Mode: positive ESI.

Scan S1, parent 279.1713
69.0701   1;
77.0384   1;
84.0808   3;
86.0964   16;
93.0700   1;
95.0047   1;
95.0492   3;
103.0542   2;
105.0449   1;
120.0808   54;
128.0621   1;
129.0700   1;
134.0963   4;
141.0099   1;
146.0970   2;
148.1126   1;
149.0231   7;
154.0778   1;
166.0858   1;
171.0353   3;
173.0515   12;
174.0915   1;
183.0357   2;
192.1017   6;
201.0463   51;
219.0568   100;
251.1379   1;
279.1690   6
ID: Tentative composition C15H23N2O3+. Elutes at 4.0 min.

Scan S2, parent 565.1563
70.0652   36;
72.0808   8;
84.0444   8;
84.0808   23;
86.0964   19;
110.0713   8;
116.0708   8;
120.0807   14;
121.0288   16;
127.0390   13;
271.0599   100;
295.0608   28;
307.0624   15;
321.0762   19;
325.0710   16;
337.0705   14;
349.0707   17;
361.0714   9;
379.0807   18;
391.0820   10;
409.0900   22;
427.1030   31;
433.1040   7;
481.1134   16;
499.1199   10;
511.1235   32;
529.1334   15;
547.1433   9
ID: Ranked ion formulas (unconfirmed): C27H25N4O10+ (100% of fragment height). Mass differences fit 2 H2O to 529.1334, 3 H2O to 511.1235. Low-mass fragments fit 127.0390 C6H7O3+, 120.0807 C8H10N+, 116.0708 C5H10NO2+, 110.0713 C5H8N3+, 86.0964 C5H12N+, 84.0808 C5H10N+, 84.0444 C4H6NO+, 72.0808 C4H10N+, 70.0652 C4H8N+. Often a marker: 86.0964 (leucine or isoleucine immonium), 84.0808 (lysine or pipecolate immonium), 70.0652 (proline immonium); isomers are possible. Elutes at 4.0 min.

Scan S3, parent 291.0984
84.0807   3;
115.0542   4;
118.0651   12 C8H8N+ (loss of C6H7NO5);
130.0652   100 C9H8N+ (loss of C5H7NO5);
132.0808   37 C9H10N+ (loss of C5H5NO5);
142.0651   11 C10H8N+ (loss of C4H7NO5);
144.0810   6 C10H10N+ (loss of C4H5NO5);
146.0600   18 C9H8NO+ (loss of C5H7NO4);
156.0809   4 C11H10N+ (loss of C3H5NO5);
157.0760   4 C10H9N2+ (loss of C4H6O5);
158.0838   4;
159.0916   92 C10H11N2+ (loss of C4H4O5);
160.0758   6 C10H10NO+ (loss of C4H5NO4);
169.0764   3;
170.0600   31 C11H8NO+ (loss of C3H7NO4);
181.0759   3;
183.0917   5 C12H11N2+ (loss of C2H4O5);
184.0758   17 C12H10NO+ (loss of C2H5NO4);
185.0709   39 C11H9N2O+ (loss of C3H6O4);
187.0864   4 C11H11N2O+ (loss of C3H4O4);
188.0705   37 C11H10NO2+ (loss of C3H5NO3);
200.0709   7 C12H10NO2+ (loss of C2H5NO3);
201.1021   13 C12H13N2O+ (loss of C2H2O4);
227.0814   44 C13H11N2O2+ (loss of CH2O2 + H2O);
245.0919   86 C13H13N2O3+ (loss of CH2O2);
255.0766   4;
273.0866   12 C14H13N2O4+ (loss of H2O);
291.0970   3 precursor
ID: Tentatively Malonyltryptophan, O=C(O)CC(=O)NC(Cc1c[nH]c2ccccc12)C(=O)O (C14H14N2O5, [M+H]+). Confidence 0.68. Elutes at 4.0 min.
Candidates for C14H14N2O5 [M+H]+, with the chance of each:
Malonyltryptophan, O=C(O)CC(=O)NC(Cc1c[nH]c2ccccc12)C(=O)O (0.68)
not listed (0.32)

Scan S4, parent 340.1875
69.0698   3;
70.0652   50 C4H8N+;
81.0696   1;
82.0652   2;
83.0861   1;
84.0444   16 C4H6NO+;
84.0807   7 C5H10N+;
86.0963   20 C5H12N+;
98.0604   2;
110.0601   2;
116.0706   100 C5H10NO2+;
120.0805   6 C8H10N+;
121.0282   1;
122.0963   2;
124.0756   2;
129.0659   6 C5H9N2O2+;
134.0964   15 C9H12N+;
146.0597   1;
147.0916   10 C9H11N2+ (loss of C7H15NO5);
166.0869   2;
166.1230   2;
188.0709   3;
197.1284   17 C10H17N2O2+ (loss of C6H9NO3);
225.1234   1
ID: [M+H]+ of C16H25N3O5; a weak lead is CCC(C)C(NC(=O)C1CCC(=O)N1)C(=O)N1CCCC1C(=O)O or something close to it. Confidence 0.58. Elutes at 4.0 min.
Candidates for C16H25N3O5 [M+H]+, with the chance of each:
CCC(C)C(NC(=O)C1CCC(=O)N1)C(=O)N1CCCC1C(=O)O (0.58)
CC(C)CC(NC(=O)C1CCC(=O)N1)C(=O)N1CCCC1C(=O)O (0.11)
not listed (0.31)

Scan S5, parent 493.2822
70.0651   3 C4H8N+;
72.0807   2 C4H10N+;
84.0808   13 C5H10N+;
89.0387   2 C7H5+;
91.0542   17 C7H7+;
98.0964   13 C6H12N+;
100.0757   9 C5H10NO+;
110.0963   2 C7H12N+;
112.1121   13 C7H14N+;
113.0710   6 C5H9N2O+;
117.0335   6 C8H5O+;
119.0492   32 C8H7O+;
120.0570   28 C8H8O+•;
129.1385   4 C7H17N2+;
145.0284   6 C9H5O2+;
146.0363   6 C9H6O2+•;
155.1179   30 C8H15N2O+;
163.0390   2 C9H7O3+;
212.1754   3 C11H22N3O+;
214.1918   3 C11H24N3O+;
229.2020   5 C11H25N4O+;
251.0699   15 C16H11O3+;
265.0858   36 C17H13O3+;
269.0804   3 C16H13O4+;
322.1440   3 C20H20NO3+ (loss of C8H17N3O);
450.2371   3 C26H32N3O4+ (loss of C2H5N);
464.2547   3 C27H34N3O4+ (loss of CH3N);
493.2808   100 precursor
ID: Ion C28H37N4O4+, likely [M+H]+ of C28H36N4O4; structure open. Confidence 0.77. Elutes at 4.0 min.
Candidates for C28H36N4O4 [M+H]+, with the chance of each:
O=C1C2c3cc(ccc3OC2c2ccc(O)cc2)C2CC(O)=NCCCN1CCCCNCCCN2 (0.24)
O=C1CC2NCCCNCCCCN(CCCN1)C(=O)C=Cc1ccc(O)c(c1)Oc1ccc2cc1 (0.20)
O=C1CC2NCCCNCCCCN(CCCN1)C(=O)C1c3c(cccc32)OC1c1ccc(O)cc1 (0.06)
O=C1CC2NCCCCNCCCN(CCCN1)C(=O)C1c3cc2ccc3OC1c1ccc(O)cc1 (0.03)
not listed (0.47)

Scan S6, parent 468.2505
67.0544   5 C5H7+;
70.0651   22 C4H8N+;
72.0808   41 C4H10N+;
84.0808   35 C5H10N+;
86.0965   12 C5H12N+;
91.0543   8 C7H7+;
112.1124   5 C7H14N+;
116.0703   5 C5H10NO2+;
117.0338   18 C8H5O+;
119.0490   17 C8H7O+;
120.0807   8 C8H10N+;
121.0285   6 C7H5O2+;
123.0805   11 C8H11O+;
145.0284   63 C9H5O2+;
147.0440   94 C9H7O2+;
177.0546   98 C10H9O3+;
204.1019   50 C12H14NO2+;
221.1292   5 C12H17N2O2+;
234.1125   34 C13H16NO3+;
235.0814   7;
251.1394   5 C13H19N2O3+;
274.1914   5 C16H24N3O+ (loss of C10H10O4);
275.1766   5;
292.2019   29 C16H26N3O2+ (loss of C10H8O3);
304.2017   6 C17H26N3O2+ (loss of C9H8O3);
322.2128   22 C17H28N3O3+ (loss of C9H6O2);
423.1973   9;
468.2494   100 precursor
ID: [M+H]+ of C26H33N3O5; a weak lead is COc1cc(C=CC(=O)NCCCCNCCCNC(=O)C=Cc2ccc(O)cc2)ccc1O or something close to it. Confidence 0.52. Elutes at 4.0 min.
Candidates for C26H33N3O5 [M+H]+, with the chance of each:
COc1cc(C=CC(=O)NCCCN(CCCCN)C(=O)C=Cc2ccc(O)cc2)ccc1O (0.22)
COc1cc(C=CC(=O)N(CCCCN)CCCNC(=O)C=Cc2ccc(O)cc2)ccc1O (0.21)
COc1cc(C=CC(=O)N(CCCN)CCCCNC(=O)C=Cc2ccc(O)cc2)ccc1O (0.05)
COc1cc(C=CC(=O)NCCCCNCCCNC(=O)C=Cc2ccc(O)cc2)ccc1O (0.03)
not listed (0.49)

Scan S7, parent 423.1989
61.0108   3;
67.0543   5 C5H7+;
70.0651   4;
72.0808   3;
79.0542   4;
81.0699   7 C6H9+;
84.0808   100 C5H10N+;
95.0855   25 C7H11+;
97.0649   2;
120.0807   4;
123.0805   50 C8H11O+;
126.0915   4;
129.1022   17 C6H13N2O+;
130.0864   8 C6H12NO2+;
171.0834   3;
171.1128   2;
187.0786   13 C9H15O2S+;
189.1237   8 C8H17N2O3+;
206.1534   5 C13H20NO+;
235.0819   17 C10H19O2S2+ (loss of C8H16N2O3);
254.1569   16 C14H24NOS+ (loss of C4H11NO4S);
311.1969   2;
317.1903   2;
318.1553   28 C15H28NO2S2+ (loss of C3H7NO3);
359.1985   14 C17H31N2O4S+ (loss of CH4OS);
381.1866   4;
405.1870   11 C18H33N2O4S2+ (loss of H2O);
423.1975   25 precursor
ID: Ion C18H35N2O5S2+, likely [M+H]+ of C18H34N2O5S2; structure open. Likely class: Carboxylic acids and derivatives. Confidence 0.81. Elutes at 4.1 min.

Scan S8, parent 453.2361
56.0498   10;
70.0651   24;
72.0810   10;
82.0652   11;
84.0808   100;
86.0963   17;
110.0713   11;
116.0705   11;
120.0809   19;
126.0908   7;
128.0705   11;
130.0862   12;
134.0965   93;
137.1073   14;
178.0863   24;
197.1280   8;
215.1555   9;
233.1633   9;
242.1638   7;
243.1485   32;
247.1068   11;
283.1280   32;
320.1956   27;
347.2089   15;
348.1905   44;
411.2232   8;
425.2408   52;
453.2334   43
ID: Ranked ion formulas (unconfirmed): C24H34N2NaO5+ (97% of fragment height). Mass differences fit CO to 425.2408. Low-mass fragments fit 137.1073 C8H13N2+, 134.0965 C9H12N+, 130.0862 C6H12NO2+, 128.0705 C6H10NO2+, 120.0809 C8H10N+, 116.0705 C5H10NO2+, 110.0713 C5H8N3+, 86.0963 C5H12N+, 84.0808 C5H10N+, 82.0652 C5H8N+, 72.0810 C4H10N+, 70.0651 C4H8N+, 56.0498 C3H6N+. Often a marker: 120.0809 (phenylalanine immonium), 86.0963 (leucine or isoleucine immonium), 84.0808 (lysine or pipecolate immonium); isomers are possible. Elutes at 4.1 min.

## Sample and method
Organism: Mus musculus
MS platform: Q Exactive
This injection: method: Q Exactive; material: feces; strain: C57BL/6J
Project: Hyperglycemic Gut Antibiotic Resilience
Accession: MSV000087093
